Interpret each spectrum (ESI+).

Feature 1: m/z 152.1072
tall [> 25 %]:
152.107 [precursor]
medium [5–25 %]:
59.073, 96.081 [C6H10N+ loss of C3H4O], 124.076 [C7H10NO+ loss of C2H4], 124.112 [C8H14N+ loss of CO], 128.020
short [≤ 5 %]:
57.034 [C3H5O+ loss of C6H9N], 58.066 [C3H8N+ loss of C6H6O], 86.993, 89.060, 93.070 [C7H9+ loss of C2H5NO], 95.049 [C6H7O+ loss of C3H7N], 95.073, 100.025, 109.075, 110.009, 110.097 [C7H12N+ loss of C2H2O], 111.010, 111.081 [C7H11O+ loss of C2H3N], 116.144, 129.020, 130.017
What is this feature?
Tentative composition C9H14NO+. (p = 0.88). RT 3.9 min.

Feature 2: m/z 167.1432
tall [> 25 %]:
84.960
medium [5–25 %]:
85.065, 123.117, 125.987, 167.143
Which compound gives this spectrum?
The ion is C11H19O+. Some main peaks are unassigned, so the spectrum may be mixed. RT 3.9 min.

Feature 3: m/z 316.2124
tall [> 25 %]:
149.060 [C9H9O2+], 150.064, 235.170 [C15H23O2+ loss of CH7NO3], 245.154 [C16H21O2+ loss of H9NO3]
medium [5–25 %]:
97.065 [C6H9O+], 99.044 [C5H7O2+], 105.034 [C7H5O+], 107.086 [C8H11+], 109.101 [C8H13+], 111.081 [C7H11O+], 113.060 [C6H9O2+], 125.096 [C8H13O+], 127.076 [C7H11O2+], 135.081 [C9H11O+], 137.096 [C9H13O+], 143.107 [C8H15O2+], 153.091 [C9H13O2+], 155.107 [C9H15O2+], 169.086 [C9H13O3+], 253.181 [C15H25O3+ loss of CH5NO2], 263.164 [C16H23O3+ loss of 2 H2O + NH3], 281.174
Best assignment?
Tentative composition C16H30NO5+. (p = 0.81). RT 3.9 min.
Chance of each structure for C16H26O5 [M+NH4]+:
  15% CCCCCC(=O)CCC1C(O)CC(=O)C1CCC(=O)O
  4% 13,14-dihydro-15-keto-tetranor Prostaglandin D2, CCCCCC(=O)CCC1C(=O)CC(O)C1CCC(=O)O
  3% CCC(O)CCCC(O)C1CCC2=C(O1)C(O)CCC2=O
  78% something else

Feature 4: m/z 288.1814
tall [> 25 %]:
95.086 [C7H11+], 97.065 [C6H9O+], 99.044 [C5H7O2+], 101.060 [C5H9O2+], 111.081 [C7H11O+], 113.060 [C6H9O2+], 123.081 [C8H11O+]
medium [5–25 %]:
55.055 [C4H7+], 57.034 [C3H5O+], 93.070 [C7H9+], 95.049 [C6H7O+], 107.085 [C8H11+], 109.064 [C7H9O+], 109.101 [C8H13+], 115.076 [C6H11O2+], 119.086 [C9H11+], 125.096 [C8H13O+], 133.102 [C10H13+], 147.117 [C11H15+], 151.112 [C10H15O+], 153.092 [C9H13O2+], 193.123 [C12H17O2+ loss of C2H9NO3]
Identity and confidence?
C14H26NO5+; most likely C14H22O5 as [M+NH4]+. No structure assigned. (p = 0.84). RT 3.9 min.

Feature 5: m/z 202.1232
tall [> 25 %]:
123.117, 167.143, 202.122 [precursor]
medium [5–25 %]:
69.070 [C5H9+], 70.065 [C4H8N+], 72.081 [C4H10N+], 85.065 [C5H9O+], 91.054 [C7H7+], 105.069 [C8H9+ loss of C5H7NO], 107.085 [C8H11+ loss of C5H5NO], 109.065 [C7H9O+ loss of C6H7N], 109.101 [C8H13+ loss of C5H3NO], 123.081 [C8H11O+ loss of C5H5N], 124.120, 131.050 [C9H7O+ loss of C4H9N], 145.101 [C11H13+ loss of C2H3NO], 149.132, 157.101 [C12H13+ loss of CH3NO], 162.127, 168.147, 169.086, 174.127
Annotation?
Tentative composition C13H16NO+. (p = 0.55). RT 3.9 min.

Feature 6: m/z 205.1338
tall [> 25 %]:
205.133 [precursor]
medium [5–25 %]:
72.081 [C4H10N+], 87.044, 109.064 [C7H9O+ loss of C5H8N2]
short [≤ 5 %]:
81.070 [C6H9+], 91.054 [C7H7+], 105.070 [C8H9+], 123.080 [C8H11O+ loss of C4H6N2], 136.075 [C8H10NO+ loss of C4H7N], 145.101 [C11H13+ loss of CH4N2O], 150.993, 162.079 [C9H10N2O+•], 162.128 [C11H16N+ loss of HNCO], 165.129, 169.085, 178.122, 188.107 [C12H14NO+ loss of NH3]
Which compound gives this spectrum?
C12H17N2O+; most likely C12H16N2O as [M+H]+. No structure assigned. (p = 0.72). RT 3.9 min.

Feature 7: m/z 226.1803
tall [> 25 %]:
81.070 [C6H9+], 83.086 [C6H11+], 95.086 [C7H11+], 107.086 [C8H11+], 121.101 [C9H13+], 149.133 [C11H17+ loss of C2H7NO2], 163.148 [C12H19+ loss of CH5NO2], 180.175 [C12H22N+ loss of CH2O2], 208.170 [C13H22NO+ loss of H2O], 226.180 [precursor]
medium [5–25 %]:
55.055 [C4H7+], 67.055 [C5H7+], 69.070 [C5H9+], 71.086 [C5H11+], 93.070 [C7H9+], 97.101 [C7H13+], 109.065 [C7H9O+], 109.101 [C8H13+], 123.081 [C8H11O+], 124.113 [C8H14N+], 150.136, 181.158 [C12H21O+ loss of CH3NO]
Identity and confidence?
C13H24NO2+; most likely C13H23NO2 as [M+H]+. No structure assigned. (p = 0.70). RT 3.9 min.

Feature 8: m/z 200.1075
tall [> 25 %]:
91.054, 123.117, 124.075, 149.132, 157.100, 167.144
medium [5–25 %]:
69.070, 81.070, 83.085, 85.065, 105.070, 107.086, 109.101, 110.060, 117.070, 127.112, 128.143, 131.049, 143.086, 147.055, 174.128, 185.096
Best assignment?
The ion is C13H14NO+. A better scan would help confirm this. Some main peaks are unassigned, so the spectrum may be mixed. RT 3.9 min.

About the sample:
Species: Homo sapiens
Instrument: Q Exactive
Study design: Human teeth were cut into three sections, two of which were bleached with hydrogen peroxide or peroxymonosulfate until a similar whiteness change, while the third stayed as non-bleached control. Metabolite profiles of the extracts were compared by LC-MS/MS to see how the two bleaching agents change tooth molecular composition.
Material: tooth crown (enamel and dentin)
Treatment: hydrogen peroxide bleaching
Method: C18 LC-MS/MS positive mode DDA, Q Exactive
Title: phase 3 300 human teeth samples
Accession: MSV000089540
